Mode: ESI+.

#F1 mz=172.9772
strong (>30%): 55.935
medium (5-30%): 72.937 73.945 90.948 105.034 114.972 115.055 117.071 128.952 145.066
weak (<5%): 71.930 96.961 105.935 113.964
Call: Likely inorganic or metal-containing ion. Estimated probability 0.80. RT 514 s.

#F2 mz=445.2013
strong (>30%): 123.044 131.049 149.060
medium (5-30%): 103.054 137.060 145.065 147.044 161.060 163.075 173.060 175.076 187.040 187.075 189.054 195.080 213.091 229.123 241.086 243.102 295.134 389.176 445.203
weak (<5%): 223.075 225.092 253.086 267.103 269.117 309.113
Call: By mass alone: 137.060 C8H9O2+, 123.044 C7H7O2+, 103.054 C8H7+. RT 521 s.

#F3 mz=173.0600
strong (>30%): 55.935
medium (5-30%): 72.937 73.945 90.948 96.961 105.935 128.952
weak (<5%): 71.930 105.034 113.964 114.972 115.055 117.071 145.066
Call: Best ion formula, uncertain: C11H9O2+. This spectrum alone may not be enough to confirm it. Much of the strong signal is not assigned to this ion. RT 514 s.

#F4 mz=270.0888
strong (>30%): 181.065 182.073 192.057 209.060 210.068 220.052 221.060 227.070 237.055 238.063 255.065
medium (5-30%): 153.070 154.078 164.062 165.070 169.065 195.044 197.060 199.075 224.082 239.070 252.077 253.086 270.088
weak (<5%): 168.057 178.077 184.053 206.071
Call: Best ion formula, uncertain: C14H17KNO2+. This ion alone may not settle the call. Estimated probability 0.61. RT 508 s.
Assigned peaks: 153.070: C12H9+ loss of C2H8KNO2; 154.078: C12H10+•; 164.062: C13H8+•; 165.070: C13H9+ loss of CH8KNO2; 169.065: C12H9O+ loss of C2H8KNO; 181.065: C13H9O+ loss of CH8KNO; 182.073: C13H10O+•; 199.075: C13H11O2+ loss of CH6KN; 209.060: C12H12KN+•; 210.068: C12H13KN+ loss of C2H4O2; 220.052: C13H11KN+ loss of CH6O2; 221.060: C13H12KN+•; 227.070: C12H14KNO+•; 237.055: C13H12KNO+•; 238.063: C13H13KNO+ loss of CH4O; 239.070: C13H14KNO+•; 252.077: C14H15KNO+ loss of H2O; 255.065: C13H14KNO2+•; 270.088: C14H17KNO2+ (precursor)

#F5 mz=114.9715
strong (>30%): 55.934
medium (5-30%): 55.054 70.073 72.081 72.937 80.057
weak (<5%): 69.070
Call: Probably not a sample metabolite as such: iron adduct ion, FeC2H5NO+. A better scan would help confirm this. Estimated probability 0.95. RT 514 s.

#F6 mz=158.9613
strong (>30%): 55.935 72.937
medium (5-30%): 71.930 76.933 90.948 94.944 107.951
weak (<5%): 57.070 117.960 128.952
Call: Likely inorganic or metal-containing ion. Estimated probability 0.80. RT 511 s.

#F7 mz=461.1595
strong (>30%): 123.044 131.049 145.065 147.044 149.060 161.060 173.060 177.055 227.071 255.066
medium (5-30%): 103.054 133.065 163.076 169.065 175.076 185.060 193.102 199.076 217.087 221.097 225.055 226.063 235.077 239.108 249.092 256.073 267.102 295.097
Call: Ion C27H25O7+, likely [M+H]+ of C27H24O7; structure open. Estimated probability 0.77. RT 512 s.
Assigned peaks: 103.054: C8H7+; 123.044: C7H7O2+; 131.049: C9H7O+; 133.065: C9H9O+; 145.065: C10H9O+; 147.044: C9H7O2+; 149.060: C9H9O2+; 161.060: C10H9O2+; 163.076: C10H11O2+; 169.065: C12H9O+; 173.060: C11H9O2+; 175.076: C11H11O2+; 177.055: C10H9O3+; 199.076: C13H11O2+; 225.055: C14H9O3+; 226.063: C14H10O3+•; 227.071: C14H11O3+; 256.073: C15H12O4+•; 267.102: C17H15O3+ loss of C10H10O4

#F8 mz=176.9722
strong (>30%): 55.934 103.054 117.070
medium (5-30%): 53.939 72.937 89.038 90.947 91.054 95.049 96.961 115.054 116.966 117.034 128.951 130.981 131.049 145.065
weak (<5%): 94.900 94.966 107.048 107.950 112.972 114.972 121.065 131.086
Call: Likely inorganic or metal-containing ion. A better scan would help confirm this. Estimated probability 0.78. RT 516 s.

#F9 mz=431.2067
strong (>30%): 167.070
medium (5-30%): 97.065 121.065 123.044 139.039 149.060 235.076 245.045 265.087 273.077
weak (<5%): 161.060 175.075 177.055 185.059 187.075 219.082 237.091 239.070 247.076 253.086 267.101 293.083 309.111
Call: Ion C24H31O7+, likely [M+H]+ of C24H30O7; structure open. Estimated probability 0.75. RT 515 s.
Assigned peaks: 97.065: C6H9O+; 121.065: C8H9O+; 123.044: C7H7O2+; 139.039: C7H7O3+; 149.060: C9H9O2+; 167.070: C9H11O3+; 175.075: C11H11O2+; 185.059: C12H9O2+; 187.075: C12H11O2+; 237.091: C16H13O2+ loss of C8H18O5; 245.045: C13H9O5+ loss of C11H22O2

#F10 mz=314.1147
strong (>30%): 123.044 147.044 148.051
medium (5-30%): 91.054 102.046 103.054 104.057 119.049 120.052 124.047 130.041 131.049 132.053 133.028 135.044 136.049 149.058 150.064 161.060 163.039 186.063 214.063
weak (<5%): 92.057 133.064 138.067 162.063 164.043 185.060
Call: By mass alone: 123.044 C7H7O2+, 103.054 C8H7+, 91.054 C7H7+. RT 509 s.

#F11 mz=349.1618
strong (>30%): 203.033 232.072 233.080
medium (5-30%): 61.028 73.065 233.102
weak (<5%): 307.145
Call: By mass alone: 73.065 C4H9O+, 61.028 C2H5O2+. RT 508 s.

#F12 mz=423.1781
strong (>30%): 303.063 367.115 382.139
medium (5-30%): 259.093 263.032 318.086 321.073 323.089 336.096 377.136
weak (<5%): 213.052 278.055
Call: Best ion formula, uncertain: C23H28NaO6+. This ion alone may not settle the call. Much of the strong signal is not assigned to this ion. RT 520 s.

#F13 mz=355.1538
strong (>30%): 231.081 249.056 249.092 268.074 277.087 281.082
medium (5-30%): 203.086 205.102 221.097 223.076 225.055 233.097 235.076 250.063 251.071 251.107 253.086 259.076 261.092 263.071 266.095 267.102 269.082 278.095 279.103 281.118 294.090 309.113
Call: Best ion formula, uncertain: C21H23O5+. A better scan would help confirm this. RT 520 s.

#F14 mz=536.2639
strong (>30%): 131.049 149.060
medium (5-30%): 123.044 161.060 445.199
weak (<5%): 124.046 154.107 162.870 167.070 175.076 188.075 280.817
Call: Mass differences fit C3H9NO2 to 445.199. By mass alone: 123.044 C7H7O2+. RT 514 s.

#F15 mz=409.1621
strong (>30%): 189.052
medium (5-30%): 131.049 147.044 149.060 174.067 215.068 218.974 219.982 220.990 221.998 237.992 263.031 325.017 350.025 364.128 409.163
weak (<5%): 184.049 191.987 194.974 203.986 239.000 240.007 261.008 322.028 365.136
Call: Ion C22H26NaO6+, likely [M+Na]+ of C22H26O6; structure open. Estimated probability 0.77. RT 509 s.
Assigned peaks: 131.049: C9H7O+; 147.044: C9H7O2+; 149.060: C9H9O2+; 189.052: C9H10NaO3+; 215.068: C11H12NaO3+ loss of C11H14O3; 263.031: C14H8NaO4+ loss of C8H18O2; 364.128: C20H21NaO5+•; 409.163: C22H26NaO6+ (precursor)

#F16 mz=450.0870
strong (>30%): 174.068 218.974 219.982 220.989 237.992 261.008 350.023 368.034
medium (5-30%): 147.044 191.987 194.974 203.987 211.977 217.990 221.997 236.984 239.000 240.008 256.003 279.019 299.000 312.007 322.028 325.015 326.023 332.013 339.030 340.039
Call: Likely metal adduct ion. Estimated probability 0.56. RT 509 s.

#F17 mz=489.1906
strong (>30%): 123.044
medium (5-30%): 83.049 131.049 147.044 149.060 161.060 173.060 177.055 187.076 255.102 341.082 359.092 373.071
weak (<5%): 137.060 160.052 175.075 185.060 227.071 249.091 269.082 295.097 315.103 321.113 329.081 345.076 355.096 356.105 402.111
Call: Best ion formula, uncertain: C29H29O7+. Estimated probability 0.77. RT 522 s.
Assigned peaks: 83.049: C5H7O+; 123.044: C7H7O2+; 131.049: C9H7O+; 137.060: C8H9O2+; 147.044: C9H7O2+; 149.060: C9H9O2+; 161.060: C10H9O2+; 173.060: C11H9O2+; 175.075: C11H11O2+; 177.055: C10H9O3+; 187.076: C12H11O2+; 355.096: C23H15O4+ loss of C6H14O3

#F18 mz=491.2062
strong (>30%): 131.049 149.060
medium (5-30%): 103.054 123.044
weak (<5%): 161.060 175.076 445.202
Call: By mass alone: 123.044 C7H7O2+, 103.054 C8H7+. RT 514 s.

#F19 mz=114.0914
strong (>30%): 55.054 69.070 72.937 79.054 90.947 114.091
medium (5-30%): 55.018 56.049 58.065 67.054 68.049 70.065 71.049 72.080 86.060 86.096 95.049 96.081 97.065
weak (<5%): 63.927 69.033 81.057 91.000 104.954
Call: Ion C6H12NO+, likely [M+H]+ of C6H11NO; structure open. Estimated probability 0.79. RT 521 s.
Assigned peaks: 55.018: C3H3O+ loss of C3H9N; 55.054: C4H7+ loss of C2H5NO; 56.049: C3H6N+ loss of C3H6O; 58.065: C3H8N+ loss of C3H4O; 67.054: C5H7+ loss of CH5NO; 68.049: C4H6N+ loss of C2H6O; 69.033: C4H5O+ loss of C2H7N; 69.070: C5H9+ loss of CH3NO; 70.065: C4H8N+ loss of C2H4O; 71.049: C4H7O+ loss of C2H5N; 72.080: C4H10N+ loss of C2H2O; 79.054: C6H7+ loss of H2O + NH3; 86.060: C4H8NO+ loss of C2H4; 86.096: C5H12N+ loss of CO; 96.081: C6H10N+ loss of H2O; 97.065: C6H9O+ loss of NH3; 114.091: C6H12NO+ (precursor)
Structure candidates, most likely first: 0.12 Caprolactam, OC1=NCCCCC1 as [M+H]+; 0.04 Aminocaproic acid, NCCCCCC(=O)O as [M+H-H2O]+; 0.04 Leucine, CC(C)CC(N)C(=O)O as [M+H-H2O]+; 0.03 3-iminohexan-2-one, CCCC(=N)C(C)=O as [M+H]+; 0.77 not listed

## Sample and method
Sample origin: Piper
Acquired on: Orbitrap ID-X
Study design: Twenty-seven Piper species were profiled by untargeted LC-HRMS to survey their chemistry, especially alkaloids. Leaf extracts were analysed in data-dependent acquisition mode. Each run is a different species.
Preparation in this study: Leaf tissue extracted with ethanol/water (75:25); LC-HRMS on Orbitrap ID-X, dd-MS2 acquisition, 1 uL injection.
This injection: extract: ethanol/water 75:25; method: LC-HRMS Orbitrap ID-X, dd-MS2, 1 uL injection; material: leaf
Title: Piper Plants LC-HRMS Screening
